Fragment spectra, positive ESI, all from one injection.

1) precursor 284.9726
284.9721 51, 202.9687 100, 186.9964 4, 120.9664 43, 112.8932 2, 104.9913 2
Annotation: Likely inorganic or metal-containing ion. Observed at 22 s.

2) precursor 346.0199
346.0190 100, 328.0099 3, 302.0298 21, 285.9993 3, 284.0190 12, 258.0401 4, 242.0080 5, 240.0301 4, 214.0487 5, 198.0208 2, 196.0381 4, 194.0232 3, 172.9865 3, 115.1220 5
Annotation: Likely metal adduct ion. Observed at 23 s.

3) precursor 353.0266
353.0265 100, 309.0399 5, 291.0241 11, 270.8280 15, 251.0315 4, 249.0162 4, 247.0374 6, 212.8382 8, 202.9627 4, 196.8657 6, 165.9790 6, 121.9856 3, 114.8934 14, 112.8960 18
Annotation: Likely inorganic or metal-containing ion. This scan alone may not settle the call. Observed at 23 s.

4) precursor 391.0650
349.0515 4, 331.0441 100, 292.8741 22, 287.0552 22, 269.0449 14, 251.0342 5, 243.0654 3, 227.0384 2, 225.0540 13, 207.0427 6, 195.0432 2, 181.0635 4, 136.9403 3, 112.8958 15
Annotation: Formula candidates: C16H16NaO10+, score 0.15. Precursor loses C2H4O2 to 331.0441. Observed at 24 s.

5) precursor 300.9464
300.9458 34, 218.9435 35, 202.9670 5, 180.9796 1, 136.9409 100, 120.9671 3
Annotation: Likely inorganic or metal-containing ion. Observed at 25 s.

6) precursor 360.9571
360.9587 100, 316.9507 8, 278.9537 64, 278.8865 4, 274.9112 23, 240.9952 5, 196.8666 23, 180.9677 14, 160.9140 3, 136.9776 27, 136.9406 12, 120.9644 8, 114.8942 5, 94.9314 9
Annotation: Likely inorganic or metal-containing ion. Observed at 25 s.

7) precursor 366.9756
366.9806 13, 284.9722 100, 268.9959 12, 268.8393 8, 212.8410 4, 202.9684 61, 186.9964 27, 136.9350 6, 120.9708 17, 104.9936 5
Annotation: Likely inorganic or metal-containing ion. Observed at 25 s.

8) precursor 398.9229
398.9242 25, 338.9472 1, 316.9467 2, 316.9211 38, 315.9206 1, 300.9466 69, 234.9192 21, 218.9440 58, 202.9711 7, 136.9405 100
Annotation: Likely inorganic or metal-containing ion. Observed at 26 s.

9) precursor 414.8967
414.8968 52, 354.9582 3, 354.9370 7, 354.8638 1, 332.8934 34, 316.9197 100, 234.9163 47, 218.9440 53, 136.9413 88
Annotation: Likely inorganic or metal-containing ion. Observed at 26 s.

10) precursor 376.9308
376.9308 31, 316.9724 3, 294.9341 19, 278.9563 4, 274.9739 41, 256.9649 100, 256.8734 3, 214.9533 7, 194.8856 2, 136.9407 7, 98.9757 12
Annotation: Likely inorganic or metal-containing ion. Observed at 28 s.

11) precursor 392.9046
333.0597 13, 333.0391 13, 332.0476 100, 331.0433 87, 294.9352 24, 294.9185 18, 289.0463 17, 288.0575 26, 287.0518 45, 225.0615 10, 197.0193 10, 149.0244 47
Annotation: Likely inorganic or metal-containing ion. This scan alone may not settle the call. Observed at 29 s.

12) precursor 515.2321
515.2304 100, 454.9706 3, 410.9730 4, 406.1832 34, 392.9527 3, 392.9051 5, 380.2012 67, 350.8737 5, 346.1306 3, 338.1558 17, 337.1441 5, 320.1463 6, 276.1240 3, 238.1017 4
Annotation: Likely formula C31H31FN2O4 ([M+H]+, ion C31H32FN2O4+). This scan alone may not settle the call. Observed at 34 s.
Peak assignments: 515.2304: C31H32FN2O4+ (precursor); 337.1441: C21H21O4+; 320.1463: C21H19FNO+; 238.1017: C16H13FN+
Candidates for C31H31FN2O4 [M+H]+, with the chance of each: CC(C)c1c(C(=O)Nc2ccc(O)cc2)c(-c2ccccc2)c(-c2ccc(F)cc2)n1CCCCC(=O)O (in silico): 0.12; other: 0.88

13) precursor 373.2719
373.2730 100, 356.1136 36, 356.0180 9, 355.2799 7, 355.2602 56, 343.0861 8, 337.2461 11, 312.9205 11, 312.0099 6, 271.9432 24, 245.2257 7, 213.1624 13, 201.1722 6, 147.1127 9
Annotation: Ion formula C24H37O3+; adduct and structure open. Observed at 35 s.

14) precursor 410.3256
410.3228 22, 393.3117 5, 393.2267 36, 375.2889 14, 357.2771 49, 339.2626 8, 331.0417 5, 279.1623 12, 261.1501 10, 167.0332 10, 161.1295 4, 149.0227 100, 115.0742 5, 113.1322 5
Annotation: Tentatively ChenoDeoxyCholic acid, CC(CCC(=O)O)C1CCC2C3C(O)CC4CC(O)CCC4(C)C3CCC12C or a related isomer (C24H40O4, [M+NH4]+). Observed at 37 s.
Peak assignments: 410.3228: C24H44NO4+ (precursor); 375.2889: C24H39O3+ (loss of H2O + NH3); 357.2771: C24H37O2+ (loss of 2 H2O + NH3); 167.0332: C8H7O4+; 149.0227: C8H5O3+; 113.1322: C8H17+
Candidates for C24H40O4 [M+NH4]+, with the chance of each: ChenoDeoxyCholic acid, CC(CCC(=O)O)C1CCC2C3C(O)CC4CC(O)CCC4(C)C3CCC12C: 0.05; CC(CCC(=O)O)C1CCC2C3CCC4CCC(O)C(O)C4(C)C3CCC12C: 0.04; Hyodeoxycholic acid, CC(CCC(=O)O)C1CCC2C3CC(O)C4CC(O)CCC4(C)C3CCC12C: 0.03; other: 0.88

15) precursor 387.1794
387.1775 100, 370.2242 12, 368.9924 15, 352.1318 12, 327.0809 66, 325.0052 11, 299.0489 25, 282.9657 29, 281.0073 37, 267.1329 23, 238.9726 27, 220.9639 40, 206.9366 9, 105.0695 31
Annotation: Ion formula C22H27O6+; adduct and structure open. This scan alone may not settle the call. Some main peaks are unassigned, so the spectrum may be mixed. Observed at 38 s.

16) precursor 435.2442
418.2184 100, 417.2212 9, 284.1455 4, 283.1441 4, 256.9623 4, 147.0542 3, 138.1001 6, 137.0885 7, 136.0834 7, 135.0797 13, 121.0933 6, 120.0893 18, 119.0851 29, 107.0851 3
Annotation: Precursor loses NH3 to 418.2184. Observed at 40 s.

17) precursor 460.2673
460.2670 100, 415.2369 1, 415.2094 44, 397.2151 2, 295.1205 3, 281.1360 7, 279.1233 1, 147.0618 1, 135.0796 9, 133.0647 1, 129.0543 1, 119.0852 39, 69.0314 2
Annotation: Tentative composition C26H38NO6+. Observed at 41 s.
Peak assignments: 460.2670: C26H38NO6+ (precursor); 415.2094: C24H31O6+ (loss of C2H7N); 135.0796: C9H11O+; 119.0852: C9H11+

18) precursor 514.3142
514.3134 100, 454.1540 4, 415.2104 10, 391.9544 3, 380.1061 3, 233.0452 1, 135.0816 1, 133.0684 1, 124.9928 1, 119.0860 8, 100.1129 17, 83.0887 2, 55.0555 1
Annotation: Formula candidates: C30H44NO6+, score 0.32. Fragments with one fitting formula: 135.0816 C9H11O+, 119.0860 C9H11+, 100.1129 C6H14N+. Observed at 42 s.

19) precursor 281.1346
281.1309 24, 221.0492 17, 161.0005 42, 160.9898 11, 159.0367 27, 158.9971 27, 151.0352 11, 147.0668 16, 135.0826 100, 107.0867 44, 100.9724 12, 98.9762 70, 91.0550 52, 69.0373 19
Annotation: Fragments with one fitting formula: 107.0867 C8H11+, 91.0550 C7H7+. Often a marker: 91.0550 (benzyl or tropylium); isomers are possible. Observed at 43 s.

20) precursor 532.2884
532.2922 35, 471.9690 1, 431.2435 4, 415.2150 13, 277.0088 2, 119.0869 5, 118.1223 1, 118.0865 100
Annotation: Formula candidates: C29H42NO8+, score 0.44. Fragments with one fitting formula: 118.0865 C5H12NO2+. Observed at 44 s.

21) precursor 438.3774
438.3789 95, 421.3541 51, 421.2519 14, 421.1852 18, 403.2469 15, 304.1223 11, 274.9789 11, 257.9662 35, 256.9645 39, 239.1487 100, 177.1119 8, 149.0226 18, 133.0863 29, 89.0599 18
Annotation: Likely formula C23H48O6 ([M+NH4]+, ion C23H52NO6+). Likely class: Organooxygen compounds. Observed at 59 s.
Peak assignments: 438.3789: C23H52NO6+ (precursor); 421.3541: C23H49O6+ (loss of NH3); 239.1487: C10H23O6+
Candidates for C23H48O6 [M+NH4]+, with the chance of each: 2-[2-[2-[2-(2-tridecoxyethoxy)ethoxy]ethoxy]ethoxy]ethanol, CCCCCCCCCCCCCOCCOCCOCCOCCOCCO: 0.15; CCCCCCCCCCCC(C)OCCOCCOCCOCCOCCO (in silico): 0.08; CC(C)CC(C)CCCC(C)CCOCCOCCOCCOCCOCCO: 0.03; other: 0.74

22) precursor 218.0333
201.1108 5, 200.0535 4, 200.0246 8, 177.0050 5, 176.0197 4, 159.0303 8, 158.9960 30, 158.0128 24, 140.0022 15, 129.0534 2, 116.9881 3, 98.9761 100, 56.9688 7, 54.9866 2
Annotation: Reads as calcium adduct ion (CaC6H12NO5+). Observed at 60 s.

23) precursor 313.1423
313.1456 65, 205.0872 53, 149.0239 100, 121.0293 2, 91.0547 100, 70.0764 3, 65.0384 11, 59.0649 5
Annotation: Likely Benzyl butyl phthalate, CCCCOC(=O)c1ccccc1C(=O)OCc1ccccc1 or a close isomer (C19H20O4, [M+H]+). Likely class: Benzene and substituted derivatives. Observed at 61 s.
Peak assignments: 313.1456: C19H21O4+ (precursor); 205.0872: C12H13O3+; 149.0239: C8H5O3+; 91.0547: C7H7+; 65.0384: C5H5+
Candidates for C19H20O4 [M+H]+, with the chance of each: Benzyl butyl phthalate, CCCCOC(=O)c1ccccc1C(=O)OCc1ccccc1: 0.45; other: 0.55

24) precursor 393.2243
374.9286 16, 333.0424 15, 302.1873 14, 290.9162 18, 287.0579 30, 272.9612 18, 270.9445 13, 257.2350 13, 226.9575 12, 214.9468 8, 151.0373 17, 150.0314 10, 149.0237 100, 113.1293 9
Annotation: Tentative composition C22H33O6+. This scan alone may not settle the call. Observed at 61 s.

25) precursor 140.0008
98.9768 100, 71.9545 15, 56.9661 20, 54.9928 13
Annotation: Likely inorganic or metal-containing ion. Observed at 62 s.

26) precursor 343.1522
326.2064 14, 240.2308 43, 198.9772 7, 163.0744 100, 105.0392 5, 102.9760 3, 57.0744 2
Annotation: Tentative composition C20H23O5+. Observed at 63 s.
Peak assignments: 163.0744: C10H11O2+
Candidates for C20H22O5 [M+H]+, with the chance of each: Di(propylene glycol) dibenzoate, CC(COCC(C)OC(=O)c1ccccc1)OC(=O)c1ccccc1: 0.31; other: 0.69

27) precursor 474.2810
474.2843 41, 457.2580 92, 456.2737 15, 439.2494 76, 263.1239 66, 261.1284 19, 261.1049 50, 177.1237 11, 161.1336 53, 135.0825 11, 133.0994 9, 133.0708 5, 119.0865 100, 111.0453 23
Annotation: Tentative composition C27H40NO6+. Observed at 64 s.
Peak assignments: 474.2843: C27H40NO6+ (precursor); 457.2580: C27H37O6+ (loss of NH3); 456.2737: C27H38NO5+ (loss of H2O); 439.2494: C27H35O5+ (loss of H2O + NH3); 161.1336: C12H17+; 119.0865: C9H11+; 111.0453: C6H7O2+

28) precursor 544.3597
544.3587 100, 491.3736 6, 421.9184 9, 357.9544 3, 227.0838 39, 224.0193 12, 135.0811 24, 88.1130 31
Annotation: Fragments with one fitting formula: 135.0811 C9H11O+, 88.1130 C5H14N+. Observed at 67 s.

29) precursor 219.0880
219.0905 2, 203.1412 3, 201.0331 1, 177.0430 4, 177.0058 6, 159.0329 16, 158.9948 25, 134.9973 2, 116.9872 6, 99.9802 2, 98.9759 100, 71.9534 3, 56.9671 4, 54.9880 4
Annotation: Likely metal adduct ion. Observed at 68 s.

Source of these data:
Run details: run type: pooled QC
Project: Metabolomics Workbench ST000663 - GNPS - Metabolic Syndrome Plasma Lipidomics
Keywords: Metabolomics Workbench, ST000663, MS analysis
